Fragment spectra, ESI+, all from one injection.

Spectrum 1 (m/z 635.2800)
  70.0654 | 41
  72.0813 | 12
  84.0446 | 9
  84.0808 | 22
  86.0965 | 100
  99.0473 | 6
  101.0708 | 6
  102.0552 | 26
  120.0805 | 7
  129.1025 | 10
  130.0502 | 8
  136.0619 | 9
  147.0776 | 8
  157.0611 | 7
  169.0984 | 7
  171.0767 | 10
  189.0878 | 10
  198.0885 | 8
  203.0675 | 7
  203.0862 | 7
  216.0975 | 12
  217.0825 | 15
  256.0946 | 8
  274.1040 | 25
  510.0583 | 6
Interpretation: Best ion formula, uncertain: C27H44KN6O9+. Another ion of the same compound would help confirm this. Estimated probability 0.56. Observed at 1.3 min.
Annotated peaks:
- m/z 274.1040 C10H16N3O6+
- m/z 256.0946 C10H19KNO4+
- m/z 217.0825 C8H13N2O5+
- m/z 216.0975 C8H14N3O4+
- m/z 203.0862 C16H11+
- m/z 147.0776 C5H11N2O3+
- m/z 136.0619 C5H6N5+
- m/z 120.0805 C8H10N+
- m/z 102.0552 C4H8NO2+
- m/z 101.0708 C4H9N2O+
- m/z 86.0965 C5H12N+
- m/z 84.0808 C5H10N+
- m/z 84.0446 C4H6NO+
- m/z 72.0813 C4H10N+
- m/z 70.0654 C4H8N+

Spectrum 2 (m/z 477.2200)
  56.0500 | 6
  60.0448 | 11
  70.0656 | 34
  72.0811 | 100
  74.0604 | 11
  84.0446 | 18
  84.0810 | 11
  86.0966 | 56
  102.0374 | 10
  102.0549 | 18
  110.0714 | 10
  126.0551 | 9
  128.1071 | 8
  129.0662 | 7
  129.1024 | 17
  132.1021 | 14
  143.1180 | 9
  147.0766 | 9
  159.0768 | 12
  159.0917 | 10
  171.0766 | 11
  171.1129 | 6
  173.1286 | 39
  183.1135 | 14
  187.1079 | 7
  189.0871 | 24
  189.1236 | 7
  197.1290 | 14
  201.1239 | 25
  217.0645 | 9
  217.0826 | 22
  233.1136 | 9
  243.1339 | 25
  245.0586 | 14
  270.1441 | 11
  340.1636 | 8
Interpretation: Best ion formula, uncertain: C23H30N6NaO4+. Another ion of the same compound would help confirm this. Estimated probability 0.51. Observed at 1.3 min.
Annotated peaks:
- m/z 340.1636 C17H23N3NaO3+
- m/z 217.0826 C9H12N3NaO2+•
- m/z 217.0645 C16H9O+
- m/z 201.1239 C9H17N2O3+
- m/z 197.1290 C10H17N2O2+
- m/z 189.1236 C8H17N2O3+
- m/z 187.1079 C8H15N2O3+
- m/z 183.1135 C9H15N2O2+
- m/z 173.1286 C8H17N2O2+
- m/z 171.1129 C8H15N2O2+
- m/z 171.0766 C7H11N2O3+
- m/z 159.0917 C10H11N2+
- m/z 159.0768 C6H11N2O3+
- m/z 147.0766 C5H11N2O3+
- m/z 143.1180 C7H15N2O+
- m/z 132.1021 C6H14NO2+
- m/z 129.0662 C5H9N2O2+
- m/z 128.1071 C7H14NO+
- m/z 126.0551 C6H8NO2+
- m/z 110.0714 C5H8N3+
- m/z 102.0549 C4H8NO2+
- m/z 86.0966 C5H12N+
- m/z 84.0810 C5H10N+
- m/z 84.0446 C4H6NO+
- m/z 74.0604 C3H8NO+
- m/z 72.0811 C4H10N+
- m/z 70.0656 C4H8N+
- m/z 60.0448 C2H6NO+
- m/z 56.0500 C3H6N+

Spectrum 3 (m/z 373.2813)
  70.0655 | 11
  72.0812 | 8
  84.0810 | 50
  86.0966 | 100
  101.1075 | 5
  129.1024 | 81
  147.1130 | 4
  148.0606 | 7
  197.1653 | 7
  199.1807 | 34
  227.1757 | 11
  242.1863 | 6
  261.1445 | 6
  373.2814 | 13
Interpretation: Ion C18H37N4O4+, likely [M+H]+ of C18H36N4O4; structure open. Likely class: Polypeptides. Estimated probability 0.99. Observed at 1.3 min.
Annotated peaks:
- m/z 373.2814 precursor
- m/z 242.1863 C12H24N3O2+
- m/z 227.1757 C12H23N2O2+
- m/z 199.1807 C11H23N2O+
- m/z 197.1653 C11H21N2O+
- m/z 148.0606 C5H10NO4+
- m/z 147.1130 C6H15N2O2+
- m/z 101.1075 C5H13N2+
- m/z 86.0966 C5H12N+
- m/z 84.0810 C5H10N+
- m/z 72.0812 C4H10N+
- m/z 70.0655 C4H8N+
Ranked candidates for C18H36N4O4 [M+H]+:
- 8% Lys-Leu-Leu, CC(C)CC(NC(=O)C(CC(C)C)NC(=O)C(N)CCCCN)C(=O)O
- 4% Lys-Leu-Ile, CCC(C)C(NC(=O)C(CC(C)C)NC(=O)C(N)CCCCN)C(=O)O
- 4% Lys-Ile-Leu, CCC(C)C(NC(=O)C(N)CCCCN)C(=O)NC(CC(C)C)C(=O)O
- 4% Lys-Ile-Ile, CCC(C)C(NC(=O)C(NC(=O)C(N)CCCCN)C(C)CC)C(=O)O
- 80% none of these

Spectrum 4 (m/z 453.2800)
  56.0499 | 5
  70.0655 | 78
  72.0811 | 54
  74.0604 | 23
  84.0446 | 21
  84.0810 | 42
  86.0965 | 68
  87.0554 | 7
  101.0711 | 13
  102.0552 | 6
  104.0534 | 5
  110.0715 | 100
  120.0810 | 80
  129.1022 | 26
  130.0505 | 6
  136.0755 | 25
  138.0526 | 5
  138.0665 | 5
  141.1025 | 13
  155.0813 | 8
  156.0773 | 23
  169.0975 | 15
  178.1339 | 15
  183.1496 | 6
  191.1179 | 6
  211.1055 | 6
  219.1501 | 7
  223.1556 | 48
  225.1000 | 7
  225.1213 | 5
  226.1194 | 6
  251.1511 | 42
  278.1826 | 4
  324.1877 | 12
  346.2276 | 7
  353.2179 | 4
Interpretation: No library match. No formula scored well. By mass alone: 169.0975 C8H13N2O2+, 156.0773 C6H10N3O2+, 141.1025 C7H13N2O+, 130.0505 C5H8NO3+, 120.0810 C8H10N+, 110.0715 C5H8N3+, 102.0552 C4H8NO2+, 101.0711 C4H9N2O+, 87.0554 C3H7N2O+, 86.0965 C5H12N+, 84.0810 C5H10N+, 84.0446 C4H6NO+, 74.0604 C3H8NO+, 72.0811 C4H10N+, 70.0655 C4H8N+, 56.0499 C3H6N+. Observed at 1.3 min.

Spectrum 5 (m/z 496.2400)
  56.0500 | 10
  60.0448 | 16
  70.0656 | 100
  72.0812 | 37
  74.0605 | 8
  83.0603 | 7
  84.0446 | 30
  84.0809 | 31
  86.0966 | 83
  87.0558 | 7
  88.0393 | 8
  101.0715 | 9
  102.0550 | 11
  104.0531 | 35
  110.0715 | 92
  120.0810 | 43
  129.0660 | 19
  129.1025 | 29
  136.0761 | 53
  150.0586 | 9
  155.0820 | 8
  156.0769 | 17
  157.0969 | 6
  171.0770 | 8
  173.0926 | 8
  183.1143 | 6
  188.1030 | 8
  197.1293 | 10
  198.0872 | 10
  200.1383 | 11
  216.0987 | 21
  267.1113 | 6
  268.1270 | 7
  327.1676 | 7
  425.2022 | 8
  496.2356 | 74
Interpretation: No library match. Formula candidates: C22H34N5O8+ 0.08. By mass alone: 173.0926 C7H13N2O3+, 171.0770 C7H11N2O3+, 156.0769 C6H10N3O2+, 155.0820 C7H11N2O2+, 136.0761 C8H10NO+, 129.0660 C5H9N2O2+, 120.0810 C8H10N+, 110.0715 C5H8N3+, 102.0550 C4H8NO2+, 101.0715 C4H9N2O+, 88.0393 C3H6NO2+, 87.0558 C3H7N2O+, 86.0966 C5H12N+, 84.0809 C5H10N+, 84.0446 C4H6NO+, 83.0603 C4H7N2+, 74.0605 C3H8NO+, 72.0812 C4H10N+, 70.0656 C4H8N+, 60.0448 C2H6NO+, 56.0500 C3H6N+. Observed at 1.3 min.

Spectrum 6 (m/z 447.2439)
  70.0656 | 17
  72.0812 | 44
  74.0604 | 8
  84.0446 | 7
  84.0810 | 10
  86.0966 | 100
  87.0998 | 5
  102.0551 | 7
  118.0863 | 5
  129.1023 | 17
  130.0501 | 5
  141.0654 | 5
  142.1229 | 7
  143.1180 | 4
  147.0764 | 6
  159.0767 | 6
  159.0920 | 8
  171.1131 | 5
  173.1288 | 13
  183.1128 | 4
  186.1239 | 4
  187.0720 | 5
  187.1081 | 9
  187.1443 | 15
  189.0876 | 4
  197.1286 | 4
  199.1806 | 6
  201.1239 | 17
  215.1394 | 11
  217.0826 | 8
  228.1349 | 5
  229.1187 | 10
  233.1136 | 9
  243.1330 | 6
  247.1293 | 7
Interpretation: Ion C19H35N4O8+, likely [M+H]+ of C19H34N4O8; structure open. A better scan would help confirm this. Estimated probability 0.84. Observed at 1.4 min.
Annotated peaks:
- m/z 247.1293 C10H19N2O5+
- m/z 233.1136 C9H17N2O5+
- m/z 229.1187 C10H17N2O4+
- m/z 228.1349 C10H18N3O3+
- m/z 217.0826 C8H13N2O5+
- m/z 215.1394 C10H19N2O3+
- m/z 201.1239 C9H17N2O3+
- m/z 199.1806 C11H23N2O+
- m/z 197.1286 C10H17N2O2+
- m/z 189.0876 C7H13N2O4+
- m/z 187.1443 C9H19N2O2+
- m/z 187.1081 C8H15N2O3+
- m/z 187.0720 C7H11N2O4+
- m/z 186.1239 C8H16N3O2+
- m/z 183.1128 C9H15N2O2+
- m/z 173.1288 C8H17N2O2+
- m/z 171.1131 C8H15N2O2+
- m/z 159.0920 C10H11N2+
- m/z 159.0767 C6H11N2O3+
- m/z 147.0764 C5H11N2O3+
- m/z 143.1180 C7H15N2O+
- m/z 142.1229 C8H16NO+
- m/z 141.0654 C6H9N2O2+
- m/z 130.0501 C5H8NO3+
- m/z 118.0863 C5H12NO2+
- m/z 102.0551 C4H8NO2+
- m/z 86.0966 C5H12N+
- m/z 84.0810 C5H10N+
- m/z 84.0446 C4H6NO+
- m/z 74.0604 C3H8NO+
- m/z 72.0812 C4H10N+
- m/z 70.0656 C4H8N+
Ranked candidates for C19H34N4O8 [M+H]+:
- 11% CCC(C)C(N)C(=O)NC(C(=O)NC(C(=O)NC(CC(=O)O)C(=O)O)C(C)C)C(C)O (in silico)
- 89% none of these

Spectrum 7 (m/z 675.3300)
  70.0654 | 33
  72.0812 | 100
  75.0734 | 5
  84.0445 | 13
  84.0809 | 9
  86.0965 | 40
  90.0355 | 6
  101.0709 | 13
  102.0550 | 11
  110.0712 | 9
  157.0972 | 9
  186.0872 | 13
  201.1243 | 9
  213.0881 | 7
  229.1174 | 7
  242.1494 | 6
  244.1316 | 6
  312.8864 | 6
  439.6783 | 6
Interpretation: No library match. No formula scored well. By mass alone: 110.0712 C5H8N3+, 102.0550 C4H8NO2+, 101.0709 C4H9N2O+, 86.0965 C5H12N+, 84.0809 C5H10N+, 84.0445 C4H6NO+, 72.0812 C4H10N+, 70.0654 C4H8N+. Observed at 1.3 min.

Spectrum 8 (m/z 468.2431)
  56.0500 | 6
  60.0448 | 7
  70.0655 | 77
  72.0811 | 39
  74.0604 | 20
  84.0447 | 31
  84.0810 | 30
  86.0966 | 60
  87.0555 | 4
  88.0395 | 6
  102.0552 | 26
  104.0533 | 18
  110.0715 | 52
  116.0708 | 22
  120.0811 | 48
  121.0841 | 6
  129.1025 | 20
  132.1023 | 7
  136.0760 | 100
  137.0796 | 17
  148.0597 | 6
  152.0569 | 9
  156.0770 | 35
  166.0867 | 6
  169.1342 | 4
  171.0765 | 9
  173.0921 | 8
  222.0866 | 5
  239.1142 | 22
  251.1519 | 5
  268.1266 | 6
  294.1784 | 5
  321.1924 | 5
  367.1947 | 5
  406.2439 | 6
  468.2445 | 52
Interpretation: Ion C19H35N5NaO7+, likely [M+Na]+ of C19H35N5O7; structure open. Another ion of the same compound would help confirm this. Estimated probability 0.85. Observed at 1.3 min.
Annotated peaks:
- m/z 468.2445 precursor
- m/z 406.2439 C18H33N5NaO4+ loss of CH2O3
- m/z 367.1947 C15H28N4NaO5+
- m/z 239.1142 C10H15N4O3+
- m/z 173.0921 C7H13N2O3+
- m/z 171.0765 C7H11N2O3+
- m/z 169.1342 C9H17N2O+
- m/z 166.0867 C9H12NO2+
- m/z 156.0770 C6H10N3O2+
- m/z 152.0569 C5H6N5O+
- m/z 136.0760 C8H10NO+
- m/z 132.1023 C6H14NO2+
- m/z 120.0811 C8H10N+
- m/z 116.0708 C5H10NO2+
- m/z 110.0715 C5H8N3+
- m/z 102.0552 C4H8NO2+
- m/z 88.0395 C3H6NO2+
- m/z 87.0555 C3H7N2O+
- m/z 86.0966 C5H12N+
- m/z 84.0810 C5H10N+
- m/z 84.0447 C4H6NO+
- m/z 74.0604 C3H8NO+
- m/z 72.0811 C4H10N+
- m/z 70.0655 C4H8N+
- m/z 60.0448 C2H6NO+
- m/z 56.0500 C3H6N+

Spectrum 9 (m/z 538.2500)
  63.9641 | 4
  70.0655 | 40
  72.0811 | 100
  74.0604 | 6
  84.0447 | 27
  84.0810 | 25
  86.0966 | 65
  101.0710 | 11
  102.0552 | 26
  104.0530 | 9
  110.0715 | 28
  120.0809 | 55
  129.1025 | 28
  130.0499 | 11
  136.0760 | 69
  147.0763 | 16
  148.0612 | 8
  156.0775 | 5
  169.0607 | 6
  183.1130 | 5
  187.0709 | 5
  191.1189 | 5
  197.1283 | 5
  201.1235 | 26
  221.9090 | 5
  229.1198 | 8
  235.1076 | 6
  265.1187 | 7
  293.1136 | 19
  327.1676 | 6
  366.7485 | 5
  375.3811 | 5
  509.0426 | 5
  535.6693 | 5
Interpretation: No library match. No formula scored well. By mass alone: 169.0607 C7H9N2O3+, 147.0763 C5H11N2O3+, 136.0760 C8H10NO+, 130.0499 C5H8NO3+, 120.0809 C8H10N+, 110.0715 C5H8N3+, 102.0552 C4H8NO2+, 101.0710 C4H9N2O+, 86.0966 C5H12N+, 84.0810 C5H10N+, 84.0447 C4H6NO+, 74.0604 C3H8NO+, 72.0811 C4H10N+, 70.0655 C4H8N+. Observed at 1.3 min.

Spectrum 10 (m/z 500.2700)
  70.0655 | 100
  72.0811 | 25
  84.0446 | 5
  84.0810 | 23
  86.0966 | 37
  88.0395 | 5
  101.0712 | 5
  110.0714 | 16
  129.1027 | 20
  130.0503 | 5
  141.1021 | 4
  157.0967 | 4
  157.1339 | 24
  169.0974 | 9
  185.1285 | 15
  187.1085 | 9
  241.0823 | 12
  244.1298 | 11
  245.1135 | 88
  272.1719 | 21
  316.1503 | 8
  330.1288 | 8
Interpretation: Ion C22H38N5O8+, likely [M+H]+ of C22H37N5O8; structure open. Estimated probability 0.73. Observed at 1.3 min.
Annotated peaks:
- m/z 330.1288 C13H20N3O7+
- m/z 316.1503 C13H22N3O6+
- m/z 272.1719 C11H22N5O3+
- m/z 245.1135 C10H17N2O5+
- m/z 244.1298 C10H18N3O4+
- m/z 241.0823 C10H13N2O5+
- m/z 187.1085 C8H15N2O3+
- m/z 185.1285 C9H17N2O2+
- m/z 169.0974 C8H13N2O2+
- m/z 157.1339 C8H17N2O+
- m/z 157.0967 C7H13N2O2+
- m/z 141.1021 C7H13N2O+
- m/z 130.0503 C5H8NO3+
- m/z 110.0714 C5H8N3+
- m/z 101.0712 C4H9N2O+
- m/z 88.0395 C3H6NO2+
- m/z 86.0966 C5H12N+
- m/z 84.0810 C5H10N+
- m/z 84.0446 C4H6NO+
- m/z 72.0811 C4H10N+
- m/z 70.0655 C4H8N+

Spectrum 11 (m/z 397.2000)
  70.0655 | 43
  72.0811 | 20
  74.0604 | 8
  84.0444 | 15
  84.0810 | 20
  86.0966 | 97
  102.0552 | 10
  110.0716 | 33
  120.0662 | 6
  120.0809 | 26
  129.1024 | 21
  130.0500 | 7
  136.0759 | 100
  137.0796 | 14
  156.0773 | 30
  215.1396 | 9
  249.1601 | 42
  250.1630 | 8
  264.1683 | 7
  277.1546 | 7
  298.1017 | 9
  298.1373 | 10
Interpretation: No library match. No formula scored well. By mass alone: 136.0759 C8H10NO+, 130.0500 C5H8NO3+, 120.0809 C8H10N+, 120.0662 C4H10NO3+, 110.0716 C5H8N3+, 102.0552 C4H8NO2+, 86.0966 C5H12N+, 84.0810 C5H10N+, 84.0444 C4H6NO+, 74.0604 C3H8NO+, 72.0811 C4H10N+, 70.0655 C4H8N+. Observed at 1.4 min.

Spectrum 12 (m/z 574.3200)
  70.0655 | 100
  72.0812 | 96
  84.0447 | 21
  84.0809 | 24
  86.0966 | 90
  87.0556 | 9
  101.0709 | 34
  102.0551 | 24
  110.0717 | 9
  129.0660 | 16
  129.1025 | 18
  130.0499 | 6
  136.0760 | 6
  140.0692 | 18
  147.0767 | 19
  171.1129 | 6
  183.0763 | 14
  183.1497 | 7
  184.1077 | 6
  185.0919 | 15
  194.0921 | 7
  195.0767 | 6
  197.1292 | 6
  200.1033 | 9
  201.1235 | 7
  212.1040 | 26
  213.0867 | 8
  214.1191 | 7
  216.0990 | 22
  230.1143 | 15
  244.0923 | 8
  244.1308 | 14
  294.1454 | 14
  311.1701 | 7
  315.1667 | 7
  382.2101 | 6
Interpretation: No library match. No formula scored well. By mass alone: 147.0767 C5H11N2O3+, 136.0760 C8H10NO+, 130.0499 C5H8NO3+, 129.0660 C5H9N2O2+, 110.0717 C5H8N3+, 102.0551 C4H8NO2+, 101.0709 C4H9N2O+, 87.0556 C3H7N2O+, 86.0966 C5H12N+, 84.0809 C5H10N+, 84.0447 C4H6NO+, 72.0812 C4H10N+, 70.0655 C4H8N+. Observed at 1.3 min.

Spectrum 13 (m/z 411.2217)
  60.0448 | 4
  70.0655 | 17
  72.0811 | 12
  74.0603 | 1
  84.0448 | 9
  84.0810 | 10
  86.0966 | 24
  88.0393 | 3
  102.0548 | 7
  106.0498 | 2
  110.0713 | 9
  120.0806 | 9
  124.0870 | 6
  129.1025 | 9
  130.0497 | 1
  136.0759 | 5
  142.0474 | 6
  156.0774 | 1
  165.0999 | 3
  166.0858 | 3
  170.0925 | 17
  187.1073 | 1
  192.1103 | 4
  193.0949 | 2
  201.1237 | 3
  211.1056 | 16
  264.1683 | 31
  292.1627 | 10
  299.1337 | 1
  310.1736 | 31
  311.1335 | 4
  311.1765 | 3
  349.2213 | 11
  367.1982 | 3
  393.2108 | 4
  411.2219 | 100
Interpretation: Ion C17H32N4NaO6+, likely [M+Na]+ of C17H32N4O6; structure open. Estimated probability 0.89. Observed at 1.3 min.
Annotated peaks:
- m/z 411.2219 precursor
- m/z 393.2108 C17H30N4NaO5+ loss of H2O
- m/z 349.2213 C16H30N4NaO3+ loss of CH2O3
- m/z 311.1335 C11H20N4NaO5+
- m/z 310.1736 C13H25N3NaO4+
- m/z 299.1337 C10H20N4NaO5+
- m/z 292.1627 C13H23N3NaO3+
- m/z 264.1683 C12H23N3NaO2+
- m/z 211.1056 C8H16N2NaO3+
- m/z 201.1237 C9H17N2O3+
- m/z 193.0949 C8H14N2NaO2+
- m/z 192.1103 C8H15N3NaO+
- m/z 187.1073 C8H15N2O3+
- m/z 170.0925 C7H12N3O2+
- m/z 166.0858 C9H12NO2+
- m/z 165.0999 C7H14N2NaO+
- m/z 156.0774 C6H10N3O2+
- m/z 142.0474 C4H9NNaO3+
- m/z 136.0759 C8H10NO+
- m/z 130.0497 C5H8NO3+
- m/z 124.0870 C6H10N3+
- m/z 120.0806 C8H10N+
- m/z 110.0713 C5H8N3+
- m/z 106.0498 C3H8NO3+
- m/z 102.0548 C4H8NO2+
- m/z 88.0393 C3H6NO2+
- m/z 86.0966 C5H12N+
- m/z 84.0810 C5H10N+
- m/z 84.0448 C4H6NO+
- m/z 74.0603 C3H8NO+
- m/z 72.0811 C4H10N+
- m/z 70.0655 C4H8N+
- m/z 60.0448 C2H6NO+

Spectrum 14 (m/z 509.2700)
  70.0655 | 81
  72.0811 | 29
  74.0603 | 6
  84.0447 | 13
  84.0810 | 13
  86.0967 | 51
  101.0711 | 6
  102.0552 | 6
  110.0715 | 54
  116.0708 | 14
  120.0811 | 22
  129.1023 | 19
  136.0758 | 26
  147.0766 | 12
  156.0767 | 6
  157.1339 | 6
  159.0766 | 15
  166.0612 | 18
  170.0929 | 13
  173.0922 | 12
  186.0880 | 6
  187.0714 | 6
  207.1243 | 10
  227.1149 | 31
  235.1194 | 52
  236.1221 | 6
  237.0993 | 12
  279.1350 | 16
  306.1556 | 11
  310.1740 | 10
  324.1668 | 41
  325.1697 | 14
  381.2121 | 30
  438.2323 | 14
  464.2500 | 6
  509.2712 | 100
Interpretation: Ion C23H37N6O7+, likely [M+H]+ of C23H36N6O7; structure open. A better scan would help confirm this. Estimated probability 0.77. Observed at 1.3 min.
Annotated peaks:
- m/z 509.2712 precursor
- m/z 464.2500 C22H34N5O6+ loss of CH3NO
- m/z 324.1668 C14H22N5O4+
- m/z 237.0993 C10H13N4O3+
- m/z 235.1194 C11H15N4O2+
- m/z 227.1149 C9H15N4O3+
- m/z 207.1243 C10H15N4O+
- m/z 187.0714 C7H11N2O4+
- m/z 186.0880 C7H12N3O3+
- m/z 173.0922 C7H13N2O3+
- m/z 170.0929 C7H12N3O2+
- m/z 166.0612 C7H8N3O2+
- m/z 159.0766 C6H11N2O3+
- m/z 157.1339 C8H17N2O+
- m/z 156.0767 C6H10N3O2+
- m/z 147.0766 C5H11N2O3+
- m/z 136.0758 C8H10NO+
- m/z 120.0811 C8H10N+
- m/z 116.0708 C5H10NO2+
- m/z 110.0715 C5H8N3+
- m/z 102.0552 C4H8NO2+
- m/z 101.0711 C4H9N2O+
- m/z 86.0967 C5H12N+
- m/z 84.0810 C5H10N+
- m/z 84.0447 C4H6NO+
- m/z 74.0603 C3H8NO+
- m/z 72.0811 C4H10N+
- m/z 70.0655 C4H8N+
Ranked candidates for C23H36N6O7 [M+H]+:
- 12% CCC(C)C(NC(=O)C1CCCN1)C(=O)NC(CCC(=O)O)C(=O)NC(Cc1cn(C)cn1)C(=O)O (in silico)
- 4% CC(C)CC(NC(=O)C1CCCN1)C(=O)NC(CCC(=O)O)C(=O)NC(Cc1cn(C)cn1)C(=O)O (in silico)
- 84% none of these

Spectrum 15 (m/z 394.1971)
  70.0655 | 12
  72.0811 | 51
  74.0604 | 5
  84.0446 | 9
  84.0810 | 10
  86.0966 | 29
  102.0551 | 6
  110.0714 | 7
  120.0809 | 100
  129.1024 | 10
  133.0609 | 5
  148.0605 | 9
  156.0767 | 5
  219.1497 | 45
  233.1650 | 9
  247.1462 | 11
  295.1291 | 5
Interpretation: [M+H]+ of C19H27N3O6; a weak lead is Val-Phe-Glu, CC(C)C(N)C(=O)NC(Cc1ccccc1)C(=O)NC(CCC(=O)O)C(=O)O or something close to it. Estimated probability 0.54. Observed at 1.3 min.
Annotated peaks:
- m/z 295.1291 C14H19N2O5+ loss of C5H9NO
- m/z 233.1650 C14H21N2O+
- m/z 219.1497 C13H19N2O+
- m/z 156.0767 C6H10N3O2+
- m/z 148.0605 C5H10NO4+
- m/z 133.0609 C4H9N2O3+
- m/z 120.0809 C8H10N+
- m/z 110.0714 C5H8N3+
- m/z 102.0551 C4H8NO2+
- m/z 86.0966 C5H12N+
- m/z 84.0810 C5H10N+
- m/z 84.0446 C4H6NO+
- m/z 74.0604 C3H8NO+
- m/z 72.0811 C4H10N+
- m/z 70.0655 C4H8N+
Ranked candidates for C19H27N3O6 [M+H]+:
- 54% Val-Phe-Glu, CC(C)C(N)C(=O)NC(Cc1ccccc1)C(=O)NC(CCC(=O)O)C(=O)O
- 46% none of these

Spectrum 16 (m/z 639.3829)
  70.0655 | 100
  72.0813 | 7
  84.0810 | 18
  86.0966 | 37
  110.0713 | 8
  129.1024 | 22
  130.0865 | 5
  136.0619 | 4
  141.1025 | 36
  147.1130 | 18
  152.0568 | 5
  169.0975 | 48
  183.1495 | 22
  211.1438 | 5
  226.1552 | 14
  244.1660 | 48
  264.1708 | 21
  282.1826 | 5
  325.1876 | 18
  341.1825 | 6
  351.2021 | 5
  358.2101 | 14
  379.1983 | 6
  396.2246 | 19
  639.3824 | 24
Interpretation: [M+H]+ of C29H50N8O8; a weak lead is CC(C)CC(NC(=O)C1CCCN1C(=O)C(C)N)C(=O)NC(CC(N)=O)C(=O)N1CCCC1C(=O)NC(CCCCN)C(=O)O or something close to it. Likely class: Peptidomimetics. Estimated probability 0.52. Observed at 1.3 min.
Annotated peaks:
- m/z 639.3824 precursor
- m/z 396.2246 C18H30N5O5+
- m/z 379.1983 C18H27N4O5+
- m/z 358.2101 C15H28N5O5+
- m/z 282.1826 C14H24N3O3+
- m/z 264.1708 C14H22N3O2+
- m/z 244.1660 C11H22N3O3+
- m/z 226.1552 C11H20N3O2+
- m/z 211.1438 C11H19N2O2+
- m/z 183.1495 C10H19N2O+
- m/z 169.0975 C8H13N2O2+
- m/z 152.0568 C5H6N5O+
- m/z 147.1130 C6H15N2O2+
- m/z 141.1025 C7H13N2O+
- m/z 136.0619 C5H6N5+
- m/z 130.0865 C6H12NO2+
- m/z 110.0713 C5H8N3+
- m/z 86.0966 C5H12N+
- m/z 84.0810 C5H10N+
- m/z 72.0813 C4H10N+
- m/z 70.0655 C4H8N+
Ranked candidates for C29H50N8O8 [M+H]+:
- 28% CC(C)CC(NC(=O)C1CCCN1C(=O)C(C)N)C(=O)NC(CC(N)=O)C(=O)N1CCCC1C(=O)NC(CCCCN)C(=O)O
- 72% none of these

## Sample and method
Sample origin: Mus musculus
Mass spectrometer: Q Exactive
Method: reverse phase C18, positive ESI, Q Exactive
Material: duodenum
Extract: methanol-water (1:1)
Study: ABX 3D Mouse Plates 1-16
